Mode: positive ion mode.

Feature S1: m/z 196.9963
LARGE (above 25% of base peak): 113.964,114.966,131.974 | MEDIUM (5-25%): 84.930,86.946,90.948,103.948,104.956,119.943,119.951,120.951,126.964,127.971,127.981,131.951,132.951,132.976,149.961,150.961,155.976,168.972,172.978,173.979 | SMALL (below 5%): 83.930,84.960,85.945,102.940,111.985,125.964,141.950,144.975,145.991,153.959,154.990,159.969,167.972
Likely inorganic or metal-containing ion. Confidence 0.80. Elutes at 472 s.

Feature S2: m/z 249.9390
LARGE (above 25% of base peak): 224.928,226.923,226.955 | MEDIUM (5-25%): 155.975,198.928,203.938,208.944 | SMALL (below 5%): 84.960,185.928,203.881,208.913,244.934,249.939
Likely inorganic or metal-containing ion. Confidence 0.80. Elutes at 473 s.

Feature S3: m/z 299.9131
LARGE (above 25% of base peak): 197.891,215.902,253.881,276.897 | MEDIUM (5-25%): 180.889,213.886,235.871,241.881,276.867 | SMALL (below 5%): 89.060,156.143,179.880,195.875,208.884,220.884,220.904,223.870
Likely inorganic or metal-containing ion. Confidence 0.80. Elutes at 477 s.

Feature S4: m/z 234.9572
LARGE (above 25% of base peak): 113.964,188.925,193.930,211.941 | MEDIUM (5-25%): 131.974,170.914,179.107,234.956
Likely inorganic or metal-containing ion. Confidence 0.80. Elutes at 476 s.

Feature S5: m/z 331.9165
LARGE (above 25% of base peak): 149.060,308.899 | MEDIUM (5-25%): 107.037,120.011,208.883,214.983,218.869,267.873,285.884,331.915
Likely inorganic or metal-containing ion. Confidence 0.80. Elutes at 480 s.

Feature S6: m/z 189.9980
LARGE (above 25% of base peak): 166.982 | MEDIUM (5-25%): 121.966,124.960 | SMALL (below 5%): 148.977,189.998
Likely inorganic or metal-containing ion. Confidence 0.80. Elutes at 483 s.

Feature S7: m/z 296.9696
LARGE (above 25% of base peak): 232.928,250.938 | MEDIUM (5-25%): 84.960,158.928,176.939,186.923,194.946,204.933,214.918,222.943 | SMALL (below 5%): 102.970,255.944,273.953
Likely inorganic or metal-containing ion. Confidence 0.80. Elutes at 470 s.

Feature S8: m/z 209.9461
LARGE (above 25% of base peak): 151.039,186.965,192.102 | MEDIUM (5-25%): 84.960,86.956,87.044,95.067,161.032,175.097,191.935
Precursor loses H2O to 191.935. Elutes at 482 s.

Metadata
Organism: Amycolatopsis
Instrument: Q-Exactive
Preparation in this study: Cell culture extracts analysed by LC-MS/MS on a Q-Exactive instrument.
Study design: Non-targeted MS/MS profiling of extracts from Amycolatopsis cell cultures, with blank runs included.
Sample: material: cell culture extract; method: Q-Exactive LC-MS/MS
Dataset: Amycolatopsis Extracts
